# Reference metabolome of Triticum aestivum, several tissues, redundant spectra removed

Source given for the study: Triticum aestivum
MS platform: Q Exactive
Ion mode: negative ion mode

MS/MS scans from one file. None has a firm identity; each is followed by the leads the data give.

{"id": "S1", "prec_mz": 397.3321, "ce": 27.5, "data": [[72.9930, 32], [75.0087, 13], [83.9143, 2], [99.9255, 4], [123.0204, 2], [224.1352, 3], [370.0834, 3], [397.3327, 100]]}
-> Tentative composition C24H45O4-. Confidence 0.82.
Annotated peaks: m/z 397.3327 precursor; m/z 75.0087 C2H3O3-; m/z 72.9930 C2HO3-

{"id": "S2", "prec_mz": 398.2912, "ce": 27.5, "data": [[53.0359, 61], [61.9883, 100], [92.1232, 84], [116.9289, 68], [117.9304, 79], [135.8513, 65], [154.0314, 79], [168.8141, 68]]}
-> Tentative composition C22H40NO5-. Much of the strong signal is not assigned to this ion.

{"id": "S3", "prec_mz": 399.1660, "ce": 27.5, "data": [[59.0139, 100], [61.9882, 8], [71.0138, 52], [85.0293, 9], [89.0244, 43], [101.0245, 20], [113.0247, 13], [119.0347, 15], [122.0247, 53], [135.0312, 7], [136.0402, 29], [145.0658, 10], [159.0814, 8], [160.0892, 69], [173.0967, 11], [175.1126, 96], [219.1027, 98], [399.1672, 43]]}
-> Tentatively Hexose +, CC1=CC(=O)CC(C)(C)C1(O)C=CC(=O)COC1OC(CO)C(O)C(O)C1O or a related isomer (C19H28O9, [M-H]-). Confidence 0.50.
Annotated peaks: m/z 399.1672 precursor; m/z 219.1027 C13H15O3- (C6H12O6 lost); m/z 175.1126 C12H15O-; m/z 173.0967 C12H13O-; m/z 160.0892 C11H12O-•; m/z 159.0814 C11H11O-; m/z 145.0658 C10H9O-; m/z 119.0347 C4H7O4-; m/z 113.0247 C5H5O3-; m/z 101.0245 C4H5O3-; m/z 89.0244 C3H5O3-; m/z 85.0293 C4H5O2-; m/z 71.0138 C3H3O2-; m/z 59.0139 C2H3O2-
Candidates for C19H28O9 [M-H]-, with the chance of each: Hexose +, CC1=CC(=O)CC(C)(C)C1(O)C=CC(=O)COC1OC(CO)C(O)C(O)C1O: 0.10; none of these: 0.90
